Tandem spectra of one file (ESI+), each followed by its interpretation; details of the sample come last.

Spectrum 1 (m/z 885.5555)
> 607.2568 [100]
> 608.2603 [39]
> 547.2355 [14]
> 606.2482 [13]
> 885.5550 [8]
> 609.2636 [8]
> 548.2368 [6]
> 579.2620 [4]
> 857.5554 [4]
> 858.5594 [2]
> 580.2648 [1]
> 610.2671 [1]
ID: Likely formula C55H72N4O6 ([M+H]+, ion C55H73N4O6+). Likely class: Tetrapyrroles and derivatives. tR 10.5 min.
Assigned peaks: 885.5550 = precursor; 607.2568 = C35H35N4O6+; 606.2482 = C35H34N4O6+•; 547.2355 = C33H31N4O4+
Ranked candidates for C55H72N4O6 [M+H]+: C=CC1=C(C)C2=NC1=CC1=NC(=C(CC)C1=CO)C=c1[nH]c3c(c1C)C(=O)C(C(=O)OC)C=3C1=NC(=C2)C(C)C1CCC(=O)OCC=C(C)CCCC(C)CCCC(C)CCCC(C)C: 0.30; C=CC1=C(C)C2=NC1=CC1=NC(=CC3=NC4=C(C5=NC(=C2)C(C)C5CCC(=O)OCC=C(C)CCCC(C)CCCC(C)CCCC(C)C)C(O)(C(=O)OC)C(=O)C4=C3C)C(CC)=C1C: 0.07; C=CC1=C2C=C3N=C(C=c4[nH]c5c(c4C)C(=O)C(C(=O)OC)C=5C4=NC(=CC(=N2)C1=CO)C(C)C4CCC(=O)OCC=C(C)CCCC(C)CCCC(C)CCCC(C)C)C(CC)=C3C: 0.04; not listed: 0.59

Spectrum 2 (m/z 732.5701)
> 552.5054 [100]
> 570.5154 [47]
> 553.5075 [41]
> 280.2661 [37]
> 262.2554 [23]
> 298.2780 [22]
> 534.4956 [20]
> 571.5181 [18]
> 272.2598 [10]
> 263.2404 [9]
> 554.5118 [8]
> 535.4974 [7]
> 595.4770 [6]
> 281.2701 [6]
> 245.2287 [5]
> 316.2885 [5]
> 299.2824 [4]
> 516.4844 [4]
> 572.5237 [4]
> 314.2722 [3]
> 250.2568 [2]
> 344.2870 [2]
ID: Losses from the precursor: C6H10O5 to 570.5154, C6H12O6 to 552.5054. tR 9.7 min.

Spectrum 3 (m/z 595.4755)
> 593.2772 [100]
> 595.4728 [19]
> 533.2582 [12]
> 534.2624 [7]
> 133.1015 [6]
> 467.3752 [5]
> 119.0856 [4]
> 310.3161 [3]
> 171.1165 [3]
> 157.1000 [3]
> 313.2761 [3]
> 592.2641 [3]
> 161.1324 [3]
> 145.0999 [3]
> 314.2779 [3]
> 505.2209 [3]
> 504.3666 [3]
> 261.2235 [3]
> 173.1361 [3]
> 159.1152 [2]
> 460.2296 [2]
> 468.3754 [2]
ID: Ion formula probably C39H63O4+. Some main peaks are unassigned, so the spectrum may be mixed. tR 10.2 min.

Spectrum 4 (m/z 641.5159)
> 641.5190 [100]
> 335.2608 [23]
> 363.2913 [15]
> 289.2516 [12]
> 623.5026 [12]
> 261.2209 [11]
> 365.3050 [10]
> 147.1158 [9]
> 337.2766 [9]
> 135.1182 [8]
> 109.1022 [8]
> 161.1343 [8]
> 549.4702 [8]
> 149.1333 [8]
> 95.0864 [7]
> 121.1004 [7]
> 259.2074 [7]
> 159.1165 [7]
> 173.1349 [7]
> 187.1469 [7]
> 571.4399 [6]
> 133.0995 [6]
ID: By mass alone: 159.1165 C12H15+, 149.1333 C11H17+, 95.0864 C7H11+. tR 10.6 min.

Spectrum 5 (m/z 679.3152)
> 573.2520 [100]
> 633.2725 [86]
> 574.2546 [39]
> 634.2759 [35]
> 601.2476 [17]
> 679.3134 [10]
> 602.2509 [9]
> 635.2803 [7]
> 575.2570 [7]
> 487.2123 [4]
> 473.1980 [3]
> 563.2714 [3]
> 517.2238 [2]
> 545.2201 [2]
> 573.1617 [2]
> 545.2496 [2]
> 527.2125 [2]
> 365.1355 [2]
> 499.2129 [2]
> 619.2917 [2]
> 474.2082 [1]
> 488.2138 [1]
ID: Likely formula C39H42N4O7 ([M+H]+, ion C39H43N4O7+). Likely class: Tetrapyrroles and derivatives. tR 9.5 min.
Assigned peaks: 679.3134 = precursor; 633.2725 = C37H37N4O6+ (loss of C2H6O); 601.2476 = C36H33N4O5+ (loss of C3H10O2); 573.2520 = C35H33N4O4+

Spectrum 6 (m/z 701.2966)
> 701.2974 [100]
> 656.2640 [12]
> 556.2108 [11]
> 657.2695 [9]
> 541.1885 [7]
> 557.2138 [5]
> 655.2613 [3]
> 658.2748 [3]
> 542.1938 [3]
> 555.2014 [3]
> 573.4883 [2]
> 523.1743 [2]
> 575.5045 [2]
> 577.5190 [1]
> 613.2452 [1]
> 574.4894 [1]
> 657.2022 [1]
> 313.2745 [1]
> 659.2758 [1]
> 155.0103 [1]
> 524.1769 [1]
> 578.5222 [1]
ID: Ion formula probably C39H42N4NaO7+. Likely class: Tetrapyrroles and derivatives. This ion alone may not settle the call. tR 9.5 min.
Assigned peaks: 701.2974 = precursor; 555.2014 = C32H28N4NaO4+

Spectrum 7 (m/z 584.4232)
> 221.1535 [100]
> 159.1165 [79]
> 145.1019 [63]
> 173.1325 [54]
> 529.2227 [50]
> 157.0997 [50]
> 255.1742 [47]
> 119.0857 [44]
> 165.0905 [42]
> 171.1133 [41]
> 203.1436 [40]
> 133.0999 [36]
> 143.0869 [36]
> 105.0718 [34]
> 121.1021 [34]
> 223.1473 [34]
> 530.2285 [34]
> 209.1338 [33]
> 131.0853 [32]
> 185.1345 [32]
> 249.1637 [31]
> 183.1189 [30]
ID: By mass alone: 173.1325 C13H17+, 171.1133 C8H15N2O2+, 159.1165 C12H15+, 145.1019 C11H13+, 131.0853 C10H11+, 119.0857 C9H11+. tR 8.8 min.

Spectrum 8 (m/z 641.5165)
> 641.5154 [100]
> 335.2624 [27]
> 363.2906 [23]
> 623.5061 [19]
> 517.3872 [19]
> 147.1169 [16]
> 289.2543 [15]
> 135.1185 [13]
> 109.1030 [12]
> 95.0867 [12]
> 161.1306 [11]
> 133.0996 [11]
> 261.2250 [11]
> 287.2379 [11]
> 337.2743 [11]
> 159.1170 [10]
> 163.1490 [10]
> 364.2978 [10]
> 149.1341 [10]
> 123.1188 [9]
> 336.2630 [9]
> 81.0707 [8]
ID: Composition C41H69O5+; not identified further. tR 10.1 min.

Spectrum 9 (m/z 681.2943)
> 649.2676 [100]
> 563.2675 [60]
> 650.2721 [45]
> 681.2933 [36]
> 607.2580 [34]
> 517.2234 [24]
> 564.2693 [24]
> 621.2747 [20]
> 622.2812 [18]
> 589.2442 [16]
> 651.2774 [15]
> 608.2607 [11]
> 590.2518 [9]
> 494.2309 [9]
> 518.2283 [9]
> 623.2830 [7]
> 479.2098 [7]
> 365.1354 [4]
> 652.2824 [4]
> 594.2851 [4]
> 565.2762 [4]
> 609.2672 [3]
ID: Losses from the precursor: CH4O to 649.2676, C2H4O2 to 621.2747. tR 9.3 min.

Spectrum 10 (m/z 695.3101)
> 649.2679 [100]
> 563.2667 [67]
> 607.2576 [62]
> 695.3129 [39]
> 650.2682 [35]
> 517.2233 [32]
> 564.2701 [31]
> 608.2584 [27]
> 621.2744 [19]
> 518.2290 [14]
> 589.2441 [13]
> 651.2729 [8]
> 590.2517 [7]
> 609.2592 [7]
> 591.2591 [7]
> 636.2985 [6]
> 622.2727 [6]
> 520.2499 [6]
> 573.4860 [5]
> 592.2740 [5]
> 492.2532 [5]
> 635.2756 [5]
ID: Losses from the precursor: C2H6O to 649.2679, C5H8O4 to 563.2667. tR 9.5 min.

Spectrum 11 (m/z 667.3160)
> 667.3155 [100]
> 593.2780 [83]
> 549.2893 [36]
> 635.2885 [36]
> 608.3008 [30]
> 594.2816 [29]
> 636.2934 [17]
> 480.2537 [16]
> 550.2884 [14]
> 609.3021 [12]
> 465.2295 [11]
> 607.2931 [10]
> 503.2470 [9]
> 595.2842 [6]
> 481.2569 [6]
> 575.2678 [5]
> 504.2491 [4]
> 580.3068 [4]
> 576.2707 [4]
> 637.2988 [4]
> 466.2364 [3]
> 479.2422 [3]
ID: Likely formula C38H42N4O7 ([M+H]+, ion C38H43N4O7+). tR 9.9 min.
Assigned peaks: 667.3155 = precursor; 635.2885 = C37H39N4O6+ (loss of CH4O); 607.2931 = C36H39N4O5+ (loss of C2H4O2); 593.2780 = C35H37N4O5+ (loss of C3H6O2); 580.3068 = C37H42NO5+ (loss of CHN3O2); 576.2707 = C32H38N3O7+ (loss of C6H5N); 575.2678 = C35H35N4O4+ (loss of C3H8O3); 549.2893 = C36H39NO4+•; 480.2537 = C32H34NO3+
Ranked candidates for C38H42N4O7 [M+H]+: COC(=O)CCC1=C(C)c2cc3[nH]c(cc4nc(cc5[nH]c(cc1n2)c(C)c5CCC(=O)OC)C(CCC(=O)OC)=C4C)c(C)c3C(C)=O: 0.23; C=Cc1c2[nH]c(c1C)C=C1N=C(C(=C(O)C(=O)OC)C3=NC(=CC4=NC(=C2)C(C)=C4CC)C(C)=C3C(=O)OC)C(CCC(=O)OCC)C1C: 0.05; CCC1=C(C)C2=NC1=CC1=C(C)C3=C(O)C(C)(C(=O)OC)C(=C4NC(=CC5=NC(=C2)C(CC(=O)OC)=C5C)C(C)C4CCC(=O)OC)C3=N1: 0.04; not listed: 0.68

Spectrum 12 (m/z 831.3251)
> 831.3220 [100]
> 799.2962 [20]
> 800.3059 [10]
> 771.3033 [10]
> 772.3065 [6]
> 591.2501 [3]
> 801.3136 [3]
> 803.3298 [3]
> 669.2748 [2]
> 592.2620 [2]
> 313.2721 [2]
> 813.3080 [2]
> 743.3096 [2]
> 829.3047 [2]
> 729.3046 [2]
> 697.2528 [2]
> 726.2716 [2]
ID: Losses from the precursor: CO to 803.3298, CH2O to 801.3136, C2H4O2 to 771.3033, C6H10O5 to 669.2748. tR 8.0 min.

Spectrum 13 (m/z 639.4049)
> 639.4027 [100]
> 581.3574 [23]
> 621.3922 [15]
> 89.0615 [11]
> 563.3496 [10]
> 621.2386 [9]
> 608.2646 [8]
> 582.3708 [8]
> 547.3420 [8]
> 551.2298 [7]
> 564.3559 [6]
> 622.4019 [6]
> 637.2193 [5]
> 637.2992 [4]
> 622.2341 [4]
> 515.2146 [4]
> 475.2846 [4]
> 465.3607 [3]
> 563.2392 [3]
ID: Ion formula probably C40H56NaO5+. This scan alone may not settle the call. tR 8.1 min.

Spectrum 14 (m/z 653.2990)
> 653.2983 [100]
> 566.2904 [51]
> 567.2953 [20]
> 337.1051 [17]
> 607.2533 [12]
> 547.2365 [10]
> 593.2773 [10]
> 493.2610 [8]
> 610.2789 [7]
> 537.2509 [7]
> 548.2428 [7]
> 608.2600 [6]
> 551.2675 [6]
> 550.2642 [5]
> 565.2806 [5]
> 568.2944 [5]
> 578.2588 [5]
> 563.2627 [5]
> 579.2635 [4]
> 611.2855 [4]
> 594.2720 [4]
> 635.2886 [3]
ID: Ion formula probably C37H41N4O7+. tR 9.0 min.
Assigned peaks: 653.2983 = precursor; 635.2886 = C37H39N4O6+ (loss of H2O); 611.2855 = C35H39N4O6+ (loss of C2H2O); 607.2533 = C35H35N4O6+ (loss of C2H6O); 593.2773 = C35H37N4O5+ (loss of C2H4O2); 579.2635 = C34H35N4O5+ (loss of C3H6O2); 566.2904 = C36H40NO5+ (loss of CHN3O2); 565.2806 = C34H37N4O4+ (loss of C3H4O3); 548.2428 = C35H34NO5+; 537.2509 = C32H33N4O4+; 337.1051 = C18H15N3O4+•

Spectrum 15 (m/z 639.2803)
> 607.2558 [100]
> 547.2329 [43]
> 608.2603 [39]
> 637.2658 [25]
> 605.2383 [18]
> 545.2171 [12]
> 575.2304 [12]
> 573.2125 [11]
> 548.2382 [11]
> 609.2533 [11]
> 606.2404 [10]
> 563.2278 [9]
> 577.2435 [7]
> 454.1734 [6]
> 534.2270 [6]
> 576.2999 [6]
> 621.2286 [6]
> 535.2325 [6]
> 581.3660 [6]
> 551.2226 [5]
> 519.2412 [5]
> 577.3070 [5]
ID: Likely formula C36H38N4O7 ([M+H]+, ion C36H39N4O7+). This scan alone may not settle the call. tR 8.2 min.
Assigned peaks: 607.2558 = C35H35N4O6+ (loss of CH4O); 605.2383 = C35H33N4O6+ (loss of CH6O); 577.2435 = C34H33N4O5+ (loss of C2H6O2); 575.2304 = C34H31N4O5+ (loss of C2H8O2); 573.2125 = C34H29N4O5+ (loss of C2H10O2); 563.2278 = C33H31N4O5+ (loss of C3H8O2); 547.2329 = C33H31N4O4+ (loss of C3H8O3); 545.2171 = C33H29N4O4+ (loss of C3H10O3); 534.2270 = C34H32NO5+
Ranked candidates for C36H38N4O7 [M+H]+: C=CC1=C(C)C(C=C2N=C(C3=c4[nH]c(=Cc5[nH]c(C=O)c(C)c5CC)c(C)c4C(=O)C3C(=O)OC)C(CCC(=O)OC)C2C)=NC1=O: 0.12; C=Cc1c2[nH]c(c1CO)C=C1NC(=C3c4[nH]c(c(C)c4C(=O)C3C(=O)OC)C=c3[nH]c(c(C=O)c3CC)=C2)C(CCC(=O)OC)C1C: 0.04; C=Cc1c2[nH]c(c1C)C=C1NC(=C3c4[nH]c(c(CO)c4C(=O)C3C(=O)OC)C=c3[nH]c(c(C=O)c3CC)=C2)C(CCC(=O)OC)C1C: 0.03; not listed: 0.81

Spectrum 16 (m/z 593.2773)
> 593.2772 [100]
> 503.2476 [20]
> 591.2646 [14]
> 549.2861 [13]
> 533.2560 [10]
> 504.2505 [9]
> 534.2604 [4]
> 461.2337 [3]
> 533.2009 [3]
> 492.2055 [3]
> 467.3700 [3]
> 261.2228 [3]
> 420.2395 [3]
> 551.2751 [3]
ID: Losses from the precursor: CO2 to 549.2861, C2H4O2 to 533.2560, C5H8O4 to 461.2337. tR 10.0 min.

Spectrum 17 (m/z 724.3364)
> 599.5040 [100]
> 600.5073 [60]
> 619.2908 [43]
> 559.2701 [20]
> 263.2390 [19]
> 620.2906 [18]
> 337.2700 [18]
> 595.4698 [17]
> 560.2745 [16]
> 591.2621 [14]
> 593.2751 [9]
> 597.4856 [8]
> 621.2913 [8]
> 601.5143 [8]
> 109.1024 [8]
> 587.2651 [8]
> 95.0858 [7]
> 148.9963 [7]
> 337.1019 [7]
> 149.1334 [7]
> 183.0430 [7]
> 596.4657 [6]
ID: By mass alone: 149.1334 C11H17+, 95.0858 C7H11+. tR 8.9 min.

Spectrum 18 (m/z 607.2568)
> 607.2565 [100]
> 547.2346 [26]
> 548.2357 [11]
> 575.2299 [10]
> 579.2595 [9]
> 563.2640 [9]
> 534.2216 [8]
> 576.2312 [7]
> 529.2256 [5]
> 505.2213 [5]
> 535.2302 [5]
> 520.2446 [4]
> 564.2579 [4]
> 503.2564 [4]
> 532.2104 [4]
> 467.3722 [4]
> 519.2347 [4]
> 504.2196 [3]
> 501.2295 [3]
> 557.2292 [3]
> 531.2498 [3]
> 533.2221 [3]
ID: Losses from the precursor: CH4O to 575.2299, C2H4O2 to 547.2346. tR 9.3 min.

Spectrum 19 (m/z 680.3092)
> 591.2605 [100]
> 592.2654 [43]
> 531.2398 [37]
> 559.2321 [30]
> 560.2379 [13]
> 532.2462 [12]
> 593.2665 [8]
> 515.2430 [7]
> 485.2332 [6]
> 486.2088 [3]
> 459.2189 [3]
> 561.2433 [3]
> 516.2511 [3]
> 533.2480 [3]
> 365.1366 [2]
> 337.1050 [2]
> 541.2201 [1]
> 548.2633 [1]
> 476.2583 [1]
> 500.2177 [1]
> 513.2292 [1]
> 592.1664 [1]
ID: Ion formula probably C38H42N5O7+. This ion alone may not settle the call. tR 8.2 min.
Assigned peaks: 591.2605 = C35H35N4O5+ (loss of C3H7NO2)

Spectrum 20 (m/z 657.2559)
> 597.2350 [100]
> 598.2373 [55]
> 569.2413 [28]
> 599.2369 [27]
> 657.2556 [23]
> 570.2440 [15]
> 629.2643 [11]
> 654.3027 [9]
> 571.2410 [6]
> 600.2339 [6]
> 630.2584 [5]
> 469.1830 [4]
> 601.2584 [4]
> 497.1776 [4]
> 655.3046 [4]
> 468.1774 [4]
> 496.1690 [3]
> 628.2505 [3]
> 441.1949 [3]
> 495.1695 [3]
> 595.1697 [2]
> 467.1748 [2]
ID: Ion formula probably C35H37N4O9+. This ion alone may not settle the call. tR 7.9 min.
Assigned peaks: 657.2556 = precursor; 600.2339 = C33H34N3O8+ (loss of C2H3NO); 597.2350 = C33H33N4O7+ (loss of C2H4O2); 569.2413 = C32H33N4O6+ (loss of C3H4O3)

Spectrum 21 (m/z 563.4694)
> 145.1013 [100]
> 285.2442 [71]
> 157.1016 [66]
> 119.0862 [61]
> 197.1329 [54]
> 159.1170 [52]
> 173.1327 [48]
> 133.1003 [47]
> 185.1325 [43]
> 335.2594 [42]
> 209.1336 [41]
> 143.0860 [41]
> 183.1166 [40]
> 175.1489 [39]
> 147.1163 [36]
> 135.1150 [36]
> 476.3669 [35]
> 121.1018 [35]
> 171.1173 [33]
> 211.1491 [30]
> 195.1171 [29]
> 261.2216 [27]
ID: By mass alone: 173.1327 C13H17+, 171.1173 C13H15+, 159.1170 C12H15+, 157.1016 C12H13+, 147.1163 C11H15+, 145.1013 C11H13+, 143.0860 C11H11+, 121.1018 C9H13+, 119.0862 C9H11+. tR 9.8 min.

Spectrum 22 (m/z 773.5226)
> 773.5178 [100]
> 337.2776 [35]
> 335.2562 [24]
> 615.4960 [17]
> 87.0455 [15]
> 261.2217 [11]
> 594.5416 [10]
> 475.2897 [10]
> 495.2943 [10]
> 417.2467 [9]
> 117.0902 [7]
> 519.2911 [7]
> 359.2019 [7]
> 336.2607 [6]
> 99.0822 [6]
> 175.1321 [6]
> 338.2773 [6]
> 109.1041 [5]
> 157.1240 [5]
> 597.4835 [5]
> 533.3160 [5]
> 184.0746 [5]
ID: Not annotated. tR 10.5 min.

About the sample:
Source given for the study: food metagenome
MS platform: maXis
This injection: food category: food_source_plant; extract: ethanol-water (19:1); setting: solid material, frozen; material: Thyme; method: C18 reverse phase UHPLC, ESI positive, Bruker maXis impact HD
Dataset: GFOP - Food - Beverage - Data set 1
MassIVE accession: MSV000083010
